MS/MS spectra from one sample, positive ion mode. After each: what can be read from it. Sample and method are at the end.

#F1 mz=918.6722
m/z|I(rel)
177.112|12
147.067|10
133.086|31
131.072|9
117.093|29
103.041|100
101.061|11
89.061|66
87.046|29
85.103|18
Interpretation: Tentative composition C46H96NO16+. This scan alone may not settle the call. Retention 370 s.

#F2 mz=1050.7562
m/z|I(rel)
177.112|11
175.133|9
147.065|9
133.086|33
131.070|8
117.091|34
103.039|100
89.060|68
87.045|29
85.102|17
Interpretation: Tentative composition C52H108NO19+. This scan alone may not settle the call. Retention 369 s.
Candidates for C52H104O19 [M+NH4]+, with the chance of each: CCCCCCCCCCCCCCCCCC(=O)OCCOCCOCCOCCOCCOCCOCCOCCOCCOCCOCCOCCOCCOCCOCCOCCOCCO (in silico): 12%; not listed: 88%

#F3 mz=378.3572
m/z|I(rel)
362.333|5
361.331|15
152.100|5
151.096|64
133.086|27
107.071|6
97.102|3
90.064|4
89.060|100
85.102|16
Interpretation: Losses from the precursor: NH3 to 361.331. [M+NH4]+ of C21H44O4; a weak lead is 2-[2-(2-pentadecoxyethoxy)ethoxy]ethanol, CCCCCCCCCCCCCCCOCCOCCOCCO or something close to it. Class: Organooxygen compounds. Retention 370 s.
Candidates for C21H44O4 [M+NH4]+, with the chance of each: 2-[2-(2-pentadecoxyethoxy)ethoxy]ethanol, CCCCCCCCCCCCCCCOCCOCCOCCO: 66%; not listed: 34%

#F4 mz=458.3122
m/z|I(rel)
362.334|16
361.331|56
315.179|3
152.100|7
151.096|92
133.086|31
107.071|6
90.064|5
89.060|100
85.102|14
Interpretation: Likely 2-[2-(2-pentadecoxyethoxy)ethoxy]ethyl hydrogen sulfate, CCCCCCCCCCCCCCCOCCOCCOCCOS(=O)(=O)O or a close isomer (C21H44O7S, [M+NH4]+). Class: Organic sulfuric acids and derivatives. Retention 369 s.
Candidates for C21H44O7S [M+NH4]+, with the chance of each: 2-[2-(2-pentadecoxyethoxy)ethoxy]ethyl hydrogen sulfate, CCCCCCCCCCCCCCCOCCOCCOCCOS(=O)(=O)O: 71%; not listed: 29%

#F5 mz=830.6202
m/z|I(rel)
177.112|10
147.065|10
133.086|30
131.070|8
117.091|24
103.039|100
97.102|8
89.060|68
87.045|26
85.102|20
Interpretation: [M+NH4]+ of C42H84O14; a weak lead is CCCCCCCCCCCCCCCCCCOCCOCCOCCOCCOCCOCCOCCOCCOCCOCCOCCOCC(=O)O or something close to it. Class: Carboxylic acids and derivatives. Retention 370 s.
Candidates for C42H84O14 [M+NH4]+, with the chance of each: CCCCCCCCCCCCCCCCCCOCCOCCOCCOCCOCCOCCOCCOCCOCCOCCOCCOCC(=O)O: 41%; not listed: 59%

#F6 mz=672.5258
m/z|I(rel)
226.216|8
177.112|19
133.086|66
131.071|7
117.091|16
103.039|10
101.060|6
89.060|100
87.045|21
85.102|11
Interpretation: Likely formula C34H70O11 ([M+NH4]+, ion C34H74NO11+). Class: Organooxygen compounds. Retention 364 s.
Candidates for C34H70O11 [M+NH4]+, with the chance of each: CCCCCCCCCCCCCCOCCOCCOCCOCCOCCOCCOCCOCCOCCOCCO: 28%; CCCCCCCCCCCCC(C)OCCOCCOCCOCCOCCOCCOCCOCCOCCOCCO (in silico): 5%; not listed: 67%

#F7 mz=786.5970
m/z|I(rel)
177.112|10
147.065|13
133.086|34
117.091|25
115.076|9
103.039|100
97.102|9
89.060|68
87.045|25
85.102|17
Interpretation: [M+NH4]+ of C40H80O13; a weak lead is CCCCCCCCCCCCCCCCCCOCCOCCOCCOCCOCCOCCOCCOCCOCCOCCOCC(=O)O or something close to it. This scan alone may not settle the call. Retention 370 s.
Candidates for C40H80O13 [M+NH4]+, with the chance of each: CCCCCCCCCCCCCCCCCCOCCOCCOCCOCCOCCOCCOCCOCCOCCOCCOCC(=O)O: 56%; not listed: 44%

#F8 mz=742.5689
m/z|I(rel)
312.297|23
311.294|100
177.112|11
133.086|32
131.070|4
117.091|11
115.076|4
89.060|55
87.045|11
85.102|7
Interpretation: [M+NH4]+ of C38H76O12; a weak lead is CCCCCCCCCCCCCCCCCC(=O)OCCOCCOCCOCCOCCOCCOCCOCCOCCOCCO or something close to it. Retention 363 s.
Candidates for C38H76O12 [M+NH4]+, with the chance of each: CCCCCCCCCCCCCCCCCC(=O)OCCOCCOCCOCCOCCOCCOCCOCCOCCOCCO: 65%; not listed: 35%

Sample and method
Listed for the study as a whole: Homo sapiens, environmental samples
Instrument: Orbitrap (Q-Exactive)
Study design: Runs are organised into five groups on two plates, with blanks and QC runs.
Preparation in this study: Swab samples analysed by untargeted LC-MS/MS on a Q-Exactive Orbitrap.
Sample metadata: material: swab
